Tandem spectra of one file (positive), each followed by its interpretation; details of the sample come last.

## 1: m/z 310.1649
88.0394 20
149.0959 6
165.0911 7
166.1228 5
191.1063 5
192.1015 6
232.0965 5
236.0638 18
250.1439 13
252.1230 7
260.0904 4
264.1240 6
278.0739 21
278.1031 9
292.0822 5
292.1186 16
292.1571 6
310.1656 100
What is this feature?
Losses from the precursor: C2H6O to 264.1240, C2H4O2 to 250.1439. Ion formula C16H24NO5+; adduct and structure open. tR 204 s.

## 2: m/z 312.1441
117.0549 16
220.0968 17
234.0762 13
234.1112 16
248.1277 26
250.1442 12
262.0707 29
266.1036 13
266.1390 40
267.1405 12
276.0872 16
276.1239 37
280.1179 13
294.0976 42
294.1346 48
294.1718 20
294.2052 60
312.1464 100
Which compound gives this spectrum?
Losses from the precursor: H2O to 294.1346, 2 H2O to 276.1239, CH2O2 to 266.1390, CH2O2 + H2O to 248.1277. C15H22NO6+; most likely C15H21NO6 as [M+H]+. No structure assigned. tR 204 s.
Chance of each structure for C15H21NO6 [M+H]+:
Domoic acid, CC(=CC=CC(C)C(=O)O)C1CNC(C(=O)O)C1CC(=O)O: 27%
other: 73%

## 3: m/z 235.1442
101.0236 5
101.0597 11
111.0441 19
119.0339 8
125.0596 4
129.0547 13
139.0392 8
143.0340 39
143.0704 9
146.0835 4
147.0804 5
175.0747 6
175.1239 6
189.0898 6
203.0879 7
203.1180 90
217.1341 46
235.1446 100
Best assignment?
Losses from the precursor: H2O to 217.1341, CH4O to 203.1180. C13H19N2O2+; most likely C13H18N2O2 as [M+H]+. No structure assigned. tR 223 s.

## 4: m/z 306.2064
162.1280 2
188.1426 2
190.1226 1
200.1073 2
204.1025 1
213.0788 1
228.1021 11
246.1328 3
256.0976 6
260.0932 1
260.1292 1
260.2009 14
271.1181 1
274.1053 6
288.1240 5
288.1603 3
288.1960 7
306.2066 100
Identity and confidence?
Losses from the precursor: H2O to 288.1960, CH2O2 to 260.2009. C18H28NO3+; most likely C18H27NO3 as [M+H]+. No structure assigned. tR 235 s.

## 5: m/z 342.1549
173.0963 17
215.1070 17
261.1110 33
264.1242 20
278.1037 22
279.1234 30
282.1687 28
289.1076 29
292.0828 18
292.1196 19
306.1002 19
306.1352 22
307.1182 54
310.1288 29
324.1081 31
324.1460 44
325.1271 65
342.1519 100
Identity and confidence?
Losses from the precursor: CH4O to 310.1288, H2O + NH3 to 307.1182. tR 239 s.

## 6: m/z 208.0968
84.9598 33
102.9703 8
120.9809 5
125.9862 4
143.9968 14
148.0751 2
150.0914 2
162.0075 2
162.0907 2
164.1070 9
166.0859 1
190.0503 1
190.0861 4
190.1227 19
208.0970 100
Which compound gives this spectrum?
Losses from the precursor: H2O to 190.0861, CO2 to 164.1070. Best ion formula, uncertain: C11H14NO3+. Another ion of the same compound would help confirm this. tR 234 s.

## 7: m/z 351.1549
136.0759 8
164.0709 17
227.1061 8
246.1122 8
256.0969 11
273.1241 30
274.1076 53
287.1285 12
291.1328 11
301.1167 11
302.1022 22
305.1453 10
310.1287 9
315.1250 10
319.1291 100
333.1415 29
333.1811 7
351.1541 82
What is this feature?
Losses from the precursor: CH4O to 319.1291. C17H23N2O6+; most likely C17H22N2O6 as [M+H]+. No structure assigned. This scan alone may not settle the call. tR 236 s.
Chance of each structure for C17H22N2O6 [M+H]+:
COCCNC(=O)c1c(-c2ccc(OC)c(OC)c2)noc1C(C)O: 11%
COC(=O)C1=C(Nc2cc(OC)c(OC)cc2C)C(=O)N(CCO)C1: 6%
NC1C2C(CC(=O)O)OCC=C3CN4CCC1(C(=O)C(=O)O)C4CC32: 6%
other: 77%

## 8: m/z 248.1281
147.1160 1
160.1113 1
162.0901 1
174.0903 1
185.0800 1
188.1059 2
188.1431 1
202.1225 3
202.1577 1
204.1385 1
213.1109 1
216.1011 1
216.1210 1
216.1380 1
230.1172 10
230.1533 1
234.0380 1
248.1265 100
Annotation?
Losses from the precursor: H2O to 230.1172, CH2O2 to 202.1225. Formula candidates: C14H18NO3+ (34% of fragment height). The first would be C14H17NO3 as [M+H]+. tR 217 s.

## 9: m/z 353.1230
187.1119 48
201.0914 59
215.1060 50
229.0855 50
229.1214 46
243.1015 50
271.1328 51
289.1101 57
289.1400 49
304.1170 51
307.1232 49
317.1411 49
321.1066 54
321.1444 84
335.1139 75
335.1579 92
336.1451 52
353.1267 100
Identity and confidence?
Best ion formula, uncertain: C17H21O8+. tR 244 s.

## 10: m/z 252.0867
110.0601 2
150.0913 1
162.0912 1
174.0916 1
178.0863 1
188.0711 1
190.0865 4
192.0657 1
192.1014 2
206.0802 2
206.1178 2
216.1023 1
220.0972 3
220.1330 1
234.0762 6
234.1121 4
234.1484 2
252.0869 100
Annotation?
Losses from the precursor: H2O to 234.0762, C2H4O2 to 192.0657, CH2O2 + H2O to 188.0711, C2H2O3 to 178.0863. Fragments with one fitting formula: 150.0913 C9H12NO+, 110.0601 C6H8NO+. tR 209 s.

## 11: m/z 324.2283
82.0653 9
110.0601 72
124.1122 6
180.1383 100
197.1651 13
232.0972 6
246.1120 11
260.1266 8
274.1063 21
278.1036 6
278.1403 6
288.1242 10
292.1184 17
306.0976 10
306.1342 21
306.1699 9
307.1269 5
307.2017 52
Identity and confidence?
Losses from the precursor: NH3 to 307.2017. C17H30N3O3+; most likely C17H29N3O3 as [M+H]+. No structure assigned. This scan alone may not settle the call. tR 225 s.

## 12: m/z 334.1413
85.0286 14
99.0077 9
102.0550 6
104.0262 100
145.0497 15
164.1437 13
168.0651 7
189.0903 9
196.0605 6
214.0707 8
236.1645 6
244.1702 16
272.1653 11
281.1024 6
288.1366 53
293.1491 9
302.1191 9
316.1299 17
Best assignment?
Reads as metal adduct ion. tR 204 s.

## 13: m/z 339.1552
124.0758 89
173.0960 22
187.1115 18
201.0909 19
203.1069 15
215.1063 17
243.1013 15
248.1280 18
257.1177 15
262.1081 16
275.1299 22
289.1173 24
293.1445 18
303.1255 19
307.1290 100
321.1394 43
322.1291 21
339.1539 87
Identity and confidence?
Losses from the precursor: NH3 to 322.1291, CH4O to 307.1290. Best ion formula, uncertain: C16H23N2O6+. tR 241 s.

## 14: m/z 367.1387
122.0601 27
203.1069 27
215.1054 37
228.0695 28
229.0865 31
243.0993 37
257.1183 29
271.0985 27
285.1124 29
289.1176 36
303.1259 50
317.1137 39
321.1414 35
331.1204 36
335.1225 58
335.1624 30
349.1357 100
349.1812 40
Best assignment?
Best ion formula, uncertain: C18H23O8+. tR 221 s.

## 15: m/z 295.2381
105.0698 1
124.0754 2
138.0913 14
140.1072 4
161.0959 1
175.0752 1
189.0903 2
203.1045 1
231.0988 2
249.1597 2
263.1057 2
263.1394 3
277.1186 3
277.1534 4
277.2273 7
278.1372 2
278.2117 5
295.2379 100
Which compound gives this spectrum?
Losses from the precursor: NH3 to 278.2117, H2O to 277.2273. Best ion formula, uncertain: C17H31N2O2+. tR 224 s.

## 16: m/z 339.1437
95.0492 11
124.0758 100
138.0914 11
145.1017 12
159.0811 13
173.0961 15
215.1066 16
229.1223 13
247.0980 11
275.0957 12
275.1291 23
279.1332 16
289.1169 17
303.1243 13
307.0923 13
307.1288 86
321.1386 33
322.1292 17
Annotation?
Losses from the precursor: C6H12O6 to 159.0811. Fragments with one fitting formula: 145.1017 C11H13+, 138.0914 C8H12NO+, 124.0758 C7H10NO+, 95.0492 C6H7O+. tR 240 s.

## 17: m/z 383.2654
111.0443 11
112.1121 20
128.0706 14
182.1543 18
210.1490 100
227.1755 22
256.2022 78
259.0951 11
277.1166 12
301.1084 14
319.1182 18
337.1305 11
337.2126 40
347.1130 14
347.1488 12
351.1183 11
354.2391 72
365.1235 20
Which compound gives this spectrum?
Fragments with one fitting formula: 128.0706 C6H10NO2+, 112.1121 C7H14N+, 111.0443 C6H7O2+. Formula candidates: C19H35N4O4+ (61% of fragment height). tR 233 s.

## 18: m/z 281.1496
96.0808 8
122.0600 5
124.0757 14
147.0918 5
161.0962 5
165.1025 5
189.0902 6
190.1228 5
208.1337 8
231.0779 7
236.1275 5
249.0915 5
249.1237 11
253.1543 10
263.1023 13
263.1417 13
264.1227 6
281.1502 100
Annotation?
Losses from the precursor: NH3 to 264.1227, CO to 253.1543, CH4O to 249.1237, CH3NO to 236.1275. Best ion formula, uncertain: C14H21N2O4+. This scan alone may not settle the call. tR 221 s.

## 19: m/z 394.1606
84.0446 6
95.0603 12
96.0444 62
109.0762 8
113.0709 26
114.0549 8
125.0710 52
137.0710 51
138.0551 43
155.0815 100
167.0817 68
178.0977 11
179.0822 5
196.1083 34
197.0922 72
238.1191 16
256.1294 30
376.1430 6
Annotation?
Best ion formula, uncertain: C18H24N3O7+. tR 203 s.

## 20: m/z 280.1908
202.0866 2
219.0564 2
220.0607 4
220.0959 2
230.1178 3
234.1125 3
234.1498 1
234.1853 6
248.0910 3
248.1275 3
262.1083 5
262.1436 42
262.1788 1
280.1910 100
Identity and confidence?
Losses from the precursor: CH2O2 to 234.1853. Best ion formula, uncertain: C16H26NO3+. tR 224 s.

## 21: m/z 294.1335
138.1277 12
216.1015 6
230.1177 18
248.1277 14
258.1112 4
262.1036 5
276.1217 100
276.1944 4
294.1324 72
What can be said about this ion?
Losses from the precursor: CH2O2 to 248.1277, CH2O2 + H2O to 230.1177. C15H20NO5+; most likely C15H19NO5 as [M+H]+. No structure assigned. tR 216 s.

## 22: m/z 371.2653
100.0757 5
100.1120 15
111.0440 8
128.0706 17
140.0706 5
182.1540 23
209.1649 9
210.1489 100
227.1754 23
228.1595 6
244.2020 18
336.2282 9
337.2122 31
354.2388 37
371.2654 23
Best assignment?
Losses from the precursor: NH3 to 354.2388. Likely N'-[6-[(6-amino-6-oxohexanoyl)amino]hexyl]hexanediamide, NC(=O)CCCCC(=O)NCCCCCCNC(=O)CCCCC(N)=O (C18H34N4O4, [M+H]+). tR 207 s.
Chance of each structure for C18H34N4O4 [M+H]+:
N'-[6-[(6-amino-6-oxohexanoyl)amino]hexyl]hexanediamide, NC(=O)CCCCC(=O)NCCCCCCNC(=O)CCCCC(N)=O: 76%
other: 24%

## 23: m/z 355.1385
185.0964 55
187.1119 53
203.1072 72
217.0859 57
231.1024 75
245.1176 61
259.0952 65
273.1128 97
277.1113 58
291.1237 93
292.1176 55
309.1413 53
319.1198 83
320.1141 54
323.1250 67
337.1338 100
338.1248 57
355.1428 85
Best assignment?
Losses from the precursor: CH2O2 + H2O to 291.1237. C17H23O8+; most likely C17H22O8 as [M+H]+. No structure assigned. tR 231 s.

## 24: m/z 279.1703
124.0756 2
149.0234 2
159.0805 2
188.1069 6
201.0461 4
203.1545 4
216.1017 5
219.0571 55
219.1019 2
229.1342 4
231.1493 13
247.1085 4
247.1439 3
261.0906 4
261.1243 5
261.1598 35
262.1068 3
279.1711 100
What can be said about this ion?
Losses from the precursor: H2O to 261.1598, C3H9NO2 to 188.1069. Best ion formula, uncertain: C15H23N2O3+. This scan alone may not settle the call. tR 227 s.

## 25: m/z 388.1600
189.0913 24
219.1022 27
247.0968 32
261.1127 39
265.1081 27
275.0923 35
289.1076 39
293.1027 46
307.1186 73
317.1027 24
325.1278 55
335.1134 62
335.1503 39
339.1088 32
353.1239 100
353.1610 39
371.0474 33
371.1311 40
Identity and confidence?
Losses from the precursor: H2O + NH3 to 353.1239. C17H26NO9+; most likely C17H22O9 as [M+NH4]+. No structure assigned. Class: Prenol lipids. This scan alone may not settle the call. tR 239 s.

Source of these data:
Source given for the study: environmental samples
Mass spectrometer: Q Exactive
Material: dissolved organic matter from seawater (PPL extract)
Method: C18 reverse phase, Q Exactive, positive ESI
Extract: solid phase extraction (PPL), methanol
Project: Lab ETNP 2017 and 2018
Accession: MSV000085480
